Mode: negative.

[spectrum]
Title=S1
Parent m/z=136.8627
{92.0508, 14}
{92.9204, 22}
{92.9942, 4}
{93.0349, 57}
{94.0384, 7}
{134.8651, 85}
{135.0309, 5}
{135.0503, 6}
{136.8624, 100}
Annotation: Likely inorganic or metal-containing ion. (p = 0.80) The spectrum may be mixed. Observed at 282 s. Collision energy 40.

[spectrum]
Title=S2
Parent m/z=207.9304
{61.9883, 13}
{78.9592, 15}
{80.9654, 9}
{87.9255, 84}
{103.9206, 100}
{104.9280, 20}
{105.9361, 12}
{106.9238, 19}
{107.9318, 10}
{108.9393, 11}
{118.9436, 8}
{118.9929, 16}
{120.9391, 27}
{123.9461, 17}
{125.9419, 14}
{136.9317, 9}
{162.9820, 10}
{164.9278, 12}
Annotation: Likely inorganic or metal-containing ion. (p = 0.80). Observed at 285 s. Collision energy 40.

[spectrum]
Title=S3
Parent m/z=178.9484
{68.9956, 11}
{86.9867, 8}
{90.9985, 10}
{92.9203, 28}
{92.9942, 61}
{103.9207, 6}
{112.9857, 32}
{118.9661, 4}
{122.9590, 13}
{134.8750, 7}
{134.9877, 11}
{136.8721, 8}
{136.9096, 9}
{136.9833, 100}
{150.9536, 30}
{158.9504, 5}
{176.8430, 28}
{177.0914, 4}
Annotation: Likely inorganic or metal-containing ion. (p = 0.80) The spectrum may be mixed. Observed at 281 s. Collision energy 40.

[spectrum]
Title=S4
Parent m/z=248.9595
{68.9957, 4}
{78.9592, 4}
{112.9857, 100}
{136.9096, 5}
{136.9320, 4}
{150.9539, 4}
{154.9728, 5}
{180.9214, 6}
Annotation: Likely inorganic or metal-containing ion. This scan alone may not settle the call. (p = 0.78). Observed at 286 s. Collision energy 40.

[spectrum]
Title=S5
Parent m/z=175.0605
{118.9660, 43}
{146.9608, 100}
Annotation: The ion is C7H11O5-. This scan alone may not settle the call. Much of the strong signal is not assigned to this ion. The spectrum may be mixed. Observed at 281 s. Collision energy 40.

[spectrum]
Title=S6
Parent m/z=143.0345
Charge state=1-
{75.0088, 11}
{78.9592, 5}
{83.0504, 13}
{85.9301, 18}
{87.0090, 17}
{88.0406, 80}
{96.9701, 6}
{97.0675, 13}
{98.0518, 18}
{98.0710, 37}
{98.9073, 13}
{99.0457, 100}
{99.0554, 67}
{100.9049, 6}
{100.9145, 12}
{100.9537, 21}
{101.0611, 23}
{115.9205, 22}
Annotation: C6H7O4-; most likely C6H8O4 as [M-H]-. No structure assigned. Much of the strong signal is not assigned to this ion. Observed at 285 s. Collision energy 40.

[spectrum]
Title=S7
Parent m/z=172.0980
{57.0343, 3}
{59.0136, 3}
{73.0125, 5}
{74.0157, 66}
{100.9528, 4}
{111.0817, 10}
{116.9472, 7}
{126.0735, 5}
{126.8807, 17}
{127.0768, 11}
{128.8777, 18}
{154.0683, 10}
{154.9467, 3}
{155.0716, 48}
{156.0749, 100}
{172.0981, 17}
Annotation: Precursor loses NH3 to 155.0716, CH3NO to 127.0768. Formula: undetermined. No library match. Observed at 285 s. Collision energy 40.

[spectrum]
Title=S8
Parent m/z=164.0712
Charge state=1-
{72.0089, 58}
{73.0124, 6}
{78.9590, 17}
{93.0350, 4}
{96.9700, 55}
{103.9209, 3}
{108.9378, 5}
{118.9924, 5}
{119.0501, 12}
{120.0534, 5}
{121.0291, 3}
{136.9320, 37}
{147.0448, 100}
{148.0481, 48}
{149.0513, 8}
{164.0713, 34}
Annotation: Precursor loses NH3 to 147.0448, CH3NO to 119.0501. Formula: undetermined. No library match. Observed at 283 s. Collision energy 40.

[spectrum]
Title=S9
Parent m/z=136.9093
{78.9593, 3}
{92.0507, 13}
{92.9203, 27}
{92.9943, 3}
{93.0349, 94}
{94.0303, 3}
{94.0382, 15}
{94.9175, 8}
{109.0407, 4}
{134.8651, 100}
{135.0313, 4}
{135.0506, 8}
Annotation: Likely inorganic or metal-containing ion. (p = 0.80) The spectrum may be mixed. Observed at 284 s. Collision energy 40.

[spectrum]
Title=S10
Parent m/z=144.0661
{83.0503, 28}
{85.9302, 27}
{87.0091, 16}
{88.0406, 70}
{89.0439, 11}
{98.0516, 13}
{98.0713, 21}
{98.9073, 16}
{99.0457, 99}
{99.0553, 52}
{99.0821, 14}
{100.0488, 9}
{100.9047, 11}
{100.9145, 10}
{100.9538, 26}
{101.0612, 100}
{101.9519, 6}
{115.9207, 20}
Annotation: Precursor loses HNCO to 101.0612, CH3NO to 99.0457. Formula: undetermined. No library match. The spectrum may be mixed. Observed at 284 s. Collision energy 40.

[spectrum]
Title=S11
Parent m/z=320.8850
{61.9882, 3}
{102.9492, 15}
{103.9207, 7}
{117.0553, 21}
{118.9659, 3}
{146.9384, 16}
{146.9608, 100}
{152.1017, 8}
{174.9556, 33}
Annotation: Likely inorganic or metal-containing ion. (p = 0.80). Observed at 281 s. Collision energy 40.

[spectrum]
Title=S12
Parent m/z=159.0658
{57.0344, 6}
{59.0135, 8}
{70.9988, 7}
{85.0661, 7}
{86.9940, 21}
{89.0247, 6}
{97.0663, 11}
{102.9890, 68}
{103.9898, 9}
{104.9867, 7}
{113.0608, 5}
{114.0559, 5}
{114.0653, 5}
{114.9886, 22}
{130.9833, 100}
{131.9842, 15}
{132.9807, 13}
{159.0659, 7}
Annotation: The ion is C7H11O4-. This scan alone may not settle the call. Much of the strong signal is not assigned to this ion. The spectrum may be mixed. Observed at 283 s. Collision energy 40.

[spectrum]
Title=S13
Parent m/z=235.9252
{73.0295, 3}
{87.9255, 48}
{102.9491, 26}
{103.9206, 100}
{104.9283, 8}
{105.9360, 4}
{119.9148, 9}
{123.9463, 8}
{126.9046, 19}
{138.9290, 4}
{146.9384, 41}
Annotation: Likely inorganic or metal-containing ion. (p = 0.80). Observed at 283 s. Collision energy 40.

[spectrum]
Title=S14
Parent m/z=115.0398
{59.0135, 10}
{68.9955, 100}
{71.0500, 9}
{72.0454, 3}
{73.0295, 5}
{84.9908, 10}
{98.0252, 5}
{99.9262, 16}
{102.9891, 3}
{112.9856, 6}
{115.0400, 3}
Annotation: The ion is C5H7O3-. Much of the strong signal is not assigned to this ion. The spectrum may be mixed. Observed at 283 s. Collision energy 40.

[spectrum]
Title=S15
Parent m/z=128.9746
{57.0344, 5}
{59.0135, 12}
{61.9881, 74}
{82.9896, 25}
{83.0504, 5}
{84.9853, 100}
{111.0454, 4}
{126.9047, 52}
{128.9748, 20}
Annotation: Precursor loses CO2 to 84.9853. Formula: undetermined. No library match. The spectrum may be mixed. Observed at 287 s. Collision energy 40.

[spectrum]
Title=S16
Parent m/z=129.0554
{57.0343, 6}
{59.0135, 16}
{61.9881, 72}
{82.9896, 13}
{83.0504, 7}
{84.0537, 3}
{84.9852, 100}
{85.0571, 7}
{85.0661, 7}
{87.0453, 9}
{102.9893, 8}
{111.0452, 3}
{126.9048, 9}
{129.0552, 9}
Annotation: The ion is C6H9O3-. Much of the strong signal is not assigned to this ion. The spectrum may be mixed. Observed at 283 s. Collision energy 40.

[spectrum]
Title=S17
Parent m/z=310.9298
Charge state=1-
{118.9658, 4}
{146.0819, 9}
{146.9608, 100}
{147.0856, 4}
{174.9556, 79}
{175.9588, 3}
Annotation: Likely inorganic or metal-containing ion. (p = 0.80). Observed at 286 s. Collision energy 40.

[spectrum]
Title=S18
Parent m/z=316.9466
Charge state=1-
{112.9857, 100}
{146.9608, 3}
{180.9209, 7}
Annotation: Likely inorganic or metal-containing ion. (p = 0.80). Observed at 284 s. Collision energy 40.

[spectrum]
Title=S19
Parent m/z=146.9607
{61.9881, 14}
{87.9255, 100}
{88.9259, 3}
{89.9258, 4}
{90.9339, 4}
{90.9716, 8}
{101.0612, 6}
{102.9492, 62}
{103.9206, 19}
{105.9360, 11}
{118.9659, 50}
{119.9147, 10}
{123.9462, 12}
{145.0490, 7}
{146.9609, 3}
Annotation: Likely inorganic or metal-containing ion. (p = 0.80) The spectrum may be mixed. Observed at 285 s. Collision energy 40.

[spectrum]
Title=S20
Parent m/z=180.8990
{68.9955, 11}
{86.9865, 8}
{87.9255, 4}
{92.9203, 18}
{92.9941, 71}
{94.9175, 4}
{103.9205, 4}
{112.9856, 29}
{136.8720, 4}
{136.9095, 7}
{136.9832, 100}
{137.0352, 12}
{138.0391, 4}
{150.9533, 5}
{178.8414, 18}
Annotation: Likely inorganic or metal-containing ion. (p = 0.80) The spectrum may be mixed. Observed at 282 s. Collision energy 40.

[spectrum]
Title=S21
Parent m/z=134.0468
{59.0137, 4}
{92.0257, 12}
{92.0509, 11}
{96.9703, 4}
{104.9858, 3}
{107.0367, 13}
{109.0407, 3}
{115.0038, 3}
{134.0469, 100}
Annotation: Precursor loses HCN to 107.0367. Formula: undetermined. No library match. Observed at 285 s. Collision energy 40.

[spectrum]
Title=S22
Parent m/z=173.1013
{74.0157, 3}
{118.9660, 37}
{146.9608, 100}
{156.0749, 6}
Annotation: Likely inorganic or metal-containing ion. (p = 0.80). Observed at 285 s. Collision energy 40.

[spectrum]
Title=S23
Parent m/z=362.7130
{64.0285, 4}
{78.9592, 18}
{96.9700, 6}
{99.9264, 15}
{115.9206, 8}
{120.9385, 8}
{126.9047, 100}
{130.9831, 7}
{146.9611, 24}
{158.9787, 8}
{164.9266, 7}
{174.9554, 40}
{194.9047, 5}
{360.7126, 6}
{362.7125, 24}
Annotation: Likely inorganic or metal-containing ion. (p = 0.80). Observed at 284 s. Collision energy 40.

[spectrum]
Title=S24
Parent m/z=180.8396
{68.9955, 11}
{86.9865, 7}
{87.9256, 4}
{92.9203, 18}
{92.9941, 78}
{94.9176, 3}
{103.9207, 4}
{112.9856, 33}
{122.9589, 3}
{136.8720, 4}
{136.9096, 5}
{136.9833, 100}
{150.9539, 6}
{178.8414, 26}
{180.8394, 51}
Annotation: Likely inorganic or metal-containing ion. (p = 0.80) The spectrum may be mixed. Observed at 284 s. Collision energy 40.

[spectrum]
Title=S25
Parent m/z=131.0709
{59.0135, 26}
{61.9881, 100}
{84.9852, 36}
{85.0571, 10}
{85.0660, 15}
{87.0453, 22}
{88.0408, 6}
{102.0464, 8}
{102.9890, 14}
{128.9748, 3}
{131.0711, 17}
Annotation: The ion is C6H11O3-. Much of the strong signal is not assigned to this ion. The spectrum may be mixed. Observed at 283 s. Collision energy 40.

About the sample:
Source: Caenorhabditis elegans
Method: negative mode
Treatment: heat shock
Fraction: 4-4.5 min
Run details: fractionation: fraction 4-4.5 min
Study: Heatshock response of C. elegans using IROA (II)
